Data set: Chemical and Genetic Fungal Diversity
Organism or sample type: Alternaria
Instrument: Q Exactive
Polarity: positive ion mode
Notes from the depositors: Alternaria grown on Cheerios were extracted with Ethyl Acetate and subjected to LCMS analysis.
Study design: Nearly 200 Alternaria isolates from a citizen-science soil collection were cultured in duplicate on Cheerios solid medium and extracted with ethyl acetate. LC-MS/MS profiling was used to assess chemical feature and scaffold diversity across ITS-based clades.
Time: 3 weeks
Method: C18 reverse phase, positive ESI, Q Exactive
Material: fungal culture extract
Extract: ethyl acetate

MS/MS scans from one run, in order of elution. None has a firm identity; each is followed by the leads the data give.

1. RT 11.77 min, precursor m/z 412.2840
69.0699(3%) 95.0854(5%)[C7H11+] 97.0647(5%)[C6H9O+] 109.1011(5%)[C8H13+] 119.0854(4%)[C9H11+] 140.0340(4%) 143.0854(10%)[C11H11+] 161.1324(3%) 170.1174(16%)[C9H16NO2+] 182.1175(74%)[C10H16NO2+] 183.1207(5%) 196.0965(9%)[C10H14NO3+] 196.1332(7%)[C11H18NO2+] 199.1479(4%) 201.1637(5%)[C15H21+] 213.1636(14%)[C16H21+] 214.1072(100%) 215.1105(7%) 217.1949(8%)[C16H25+] 224.1644(7%)[C13H22NO2+] 225.1637(9%)[C17H21+] 231.1742(9%)[C16H23O+] 243.1741(4%)[C17H23O+] 355.2133(3%) 384.2895(8%)[C25H38NO2+] 394.2734(22%)[C26H36NO2+] 395.2774(4%) 412.2839(48%)[C26H38NO3+ (precursor)]
The ion is C26H38NO3+. Likely class: Prenol lipids.

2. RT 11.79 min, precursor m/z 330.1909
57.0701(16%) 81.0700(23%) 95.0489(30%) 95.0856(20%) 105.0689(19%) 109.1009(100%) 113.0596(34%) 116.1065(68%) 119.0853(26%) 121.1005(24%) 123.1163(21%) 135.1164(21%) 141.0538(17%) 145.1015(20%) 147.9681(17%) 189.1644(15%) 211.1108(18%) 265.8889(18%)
Formula candidates: C16H28NO6+, score 0.79. If C16H28NO6+: peaks explained: 211.1108 C15H15O+, 189.1644 C14H21+, 145.1015 C11H13+, 141.0538 C7H9O3+, 135.1164 C10H15+, 123.1163 C9H15+, 121.1005 C9H13+, 119.0853 C9H11+, 116.1065 C6H14NO+, 113.0596 C6H9O2+, 109.1009 C8H13+, 105.0689 C8H9+, 95.0856 C7H11+, 95.0489 C6H7O+, 81.0700 C6H9+, 57.0701 C4H9+. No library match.

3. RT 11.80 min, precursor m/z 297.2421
55.0543(11%)[C4H7+] 57.0701(21%)[C4H9+] 67.0543(33%)[C5H7+] 69.0700(23%)[C5H9+] 71.0855(41%)[C5H11+] 81.0699(46%)[C6H9+] 83.0855(20%)[C6H11+] 93.0699(17%)[C7H9+] 95.0855(47%)[C7H11+] 97.1014(22%)[C7H13+] 99.0804(29%)[C6H11O+] 100.0754(21%) 107.0856(22%)[C8H11+] 109.1011(26%)[C8H13+] 121.1013(28%)[C9H13+] 123.1166(14%)[C9H15+] 125.0960(16%)[C8H13O+] 135.1167(23%)[C10H15+] 137.1325(6%)[C10H17+] 147.1166(23%)[C11H15+] 149.1321(8%)[C11H17+] 153.1272(7%)[C10H17O+] 163.1111(6%)[C11H15O+] 183.1379(19%)[C11H19O2+] 243.2103(7%)[C18H27+] 256.2635(100%) 261.2212(16%)[C18H29O+] 279.2315(46%)[C18H31O2+]
The ion is C18H33O3+.
